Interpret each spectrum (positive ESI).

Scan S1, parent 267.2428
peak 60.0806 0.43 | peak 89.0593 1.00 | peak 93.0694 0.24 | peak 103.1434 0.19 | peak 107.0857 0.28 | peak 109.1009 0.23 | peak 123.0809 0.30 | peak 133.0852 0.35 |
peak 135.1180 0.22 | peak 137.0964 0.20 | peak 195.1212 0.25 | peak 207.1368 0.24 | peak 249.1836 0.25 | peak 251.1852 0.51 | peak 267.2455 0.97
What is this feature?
By mass alone: 109.1009 C8H13+, 107.0857 C8H11+, 93.0694 C7H9+, 60.0806 C3H10N+. The spectrum may be mixed. It comes off at 51 s. CE 30.

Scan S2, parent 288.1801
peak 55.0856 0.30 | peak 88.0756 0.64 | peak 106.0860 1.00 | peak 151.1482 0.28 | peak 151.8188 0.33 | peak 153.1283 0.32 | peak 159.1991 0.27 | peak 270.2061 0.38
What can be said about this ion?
Best ion formula, uncertain: C14H26NO5+. This scan alone may not settle the call. The spectrum may be mixed. It comes off at 51 s. CE 30.
Fragment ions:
- 88.0756: C4H10NO+
- 106.0860: C4H12NO2+
- 151.1482: C11H19+

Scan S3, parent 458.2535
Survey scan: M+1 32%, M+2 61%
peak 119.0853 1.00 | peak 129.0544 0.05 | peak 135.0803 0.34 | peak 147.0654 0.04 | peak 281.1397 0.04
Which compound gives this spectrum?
Candidate ion formulas, none certain: C26H36NO6+ (79% of fragment height). Under C26H36NO6+: main product ions: 147.0654 C6H11O4+, 135.0803 C9H11O+, 129.0544 C6H9O3+, 119.0853 C9H11+. It comes off at 51 s. CE 30.

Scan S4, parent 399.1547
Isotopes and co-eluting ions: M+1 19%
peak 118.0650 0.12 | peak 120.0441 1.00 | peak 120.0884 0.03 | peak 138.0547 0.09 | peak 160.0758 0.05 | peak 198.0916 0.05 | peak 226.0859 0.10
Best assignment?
[M+H]+ of C21H22N2O6; best candidate, uncertain: Nc1ccccc1C(=O)OCC1OC(n2ccc3ccccc32)C(O)C(O)C1O. It comes off at 51 s. CE 30.
Candidates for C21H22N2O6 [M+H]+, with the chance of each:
- 66% Nc1ccccc1C(=O)OCC1OC(n2ccc3ccccc32)C(O)C(O)C1O
- 34% something else
Fragment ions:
- 118.0650: C8H8N+
- 120.0441: C7H6NO+
- 138.0547: C7H8NO2+
- 160.0758: C10H10NO+
- 198.0916: C13H12NO+
- 226.0859: C14H12NO2+

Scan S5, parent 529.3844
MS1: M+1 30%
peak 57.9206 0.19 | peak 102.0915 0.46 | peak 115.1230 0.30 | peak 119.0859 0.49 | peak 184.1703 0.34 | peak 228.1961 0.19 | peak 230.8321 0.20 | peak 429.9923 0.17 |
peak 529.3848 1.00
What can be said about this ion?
The ion is C28H53N2O7+. This scan alone may not settle the call. It comes off at 51 s. CE 30.
Fragment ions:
- 102.0915: C5H12NO+
- 115.1230: C6H15N2+
- 119.0859: C9H11+
- 228.1961: C13H26NO2+
- 529.3848: C28H53N2O7+ precursor

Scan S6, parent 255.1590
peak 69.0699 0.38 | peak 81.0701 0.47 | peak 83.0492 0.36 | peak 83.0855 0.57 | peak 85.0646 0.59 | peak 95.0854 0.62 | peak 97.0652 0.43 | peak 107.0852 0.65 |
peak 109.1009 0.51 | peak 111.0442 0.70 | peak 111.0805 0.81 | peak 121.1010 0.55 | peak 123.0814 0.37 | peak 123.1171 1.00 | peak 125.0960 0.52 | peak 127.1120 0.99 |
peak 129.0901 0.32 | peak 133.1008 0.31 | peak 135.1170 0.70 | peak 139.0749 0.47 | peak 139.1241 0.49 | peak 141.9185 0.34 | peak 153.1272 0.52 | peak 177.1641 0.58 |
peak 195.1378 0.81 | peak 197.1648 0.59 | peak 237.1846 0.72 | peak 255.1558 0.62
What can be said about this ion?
Ion C14H23O4+, likely [M+H]+ of C14H22O4; structure open. The spectrum may be mixed. It comes off at 52 s. CE 30.
Fragment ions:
- 69.0699: C5H9+
- 81.0701: C6H9+
- 83.0492: C5H7O+
- 83.0855: C6H11+
- 85.0646: C5H9O+
- 95.0854: C7H11+
- 97.0652: C6H9O+
- 107.0852: C8H11+
- 109.1009: C8H13+
- 111.0442: C6H7O2+
- 111.0805: C7H11O+
- 121.1010: C9H13+
- 123.1171: C9H15+
- 125.0960: C8H13O+
- 127.1120: C8H15O+
- 129.0901: C7H13O2+
- 133.1008: C10H13+
- 135.1170: C10H15+
- 139.0749: C8H11O2+
- 153.1272: C10H17O+
- 177.1641: C13H21+ (loss of CH2O4)
- 195.1378: C12H19O2+ (loss of C2H4O2)
- 255.1558: C14H23O4+ precursor

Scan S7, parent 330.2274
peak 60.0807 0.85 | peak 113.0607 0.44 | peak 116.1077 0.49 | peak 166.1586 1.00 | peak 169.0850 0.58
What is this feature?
Best ion formula, uncertain: C17H32NO5+. The spectrum may be mixed. It comes off at 52 s. CE 30.
Fragment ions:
- 60.0807: C3H10N+
- 116.1077: C6H14NO+
- 166.1586: C11H20N+
- 169.0850: C9H13O3+

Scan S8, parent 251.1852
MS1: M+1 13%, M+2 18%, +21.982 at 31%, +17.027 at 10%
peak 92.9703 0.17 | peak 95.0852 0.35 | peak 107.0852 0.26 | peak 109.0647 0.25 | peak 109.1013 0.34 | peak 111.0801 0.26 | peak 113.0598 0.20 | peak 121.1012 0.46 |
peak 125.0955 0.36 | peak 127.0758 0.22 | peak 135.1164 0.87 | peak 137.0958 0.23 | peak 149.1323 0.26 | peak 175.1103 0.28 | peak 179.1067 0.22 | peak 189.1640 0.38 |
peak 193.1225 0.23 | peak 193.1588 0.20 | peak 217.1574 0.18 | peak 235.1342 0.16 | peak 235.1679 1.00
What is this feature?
Best ion formula, uncertain: C12H27O5+. It comes off at 52 s. CE 30.
Fragment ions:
- 95.0852: C7H11+
- 107.0852: C8H11+
- 109.0647: C7H9O+
- 109.1013: C8H13+
- 111.0801: C7H11O+
- 113.0598: C6H9O2+
- 121.1012: C9H13+
- 125.0955: C8H13O+
- 127.0758: C7H11O2+
- 135.1164: C10H15+
- 137.0958: C9H13O+
- 149.1323: C11H17+

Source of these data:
Mass spectrometer: Thermo Orbitrap ID-X Tribrid
Sample metadata: run type: pooled QC; method: positive mode lipidomics, C18; chromatography: Reversed phase; Thermo Accucore Vanquish C18+ UHPLC (100 x 2.1mm, 1.5um); material: Worms
Project: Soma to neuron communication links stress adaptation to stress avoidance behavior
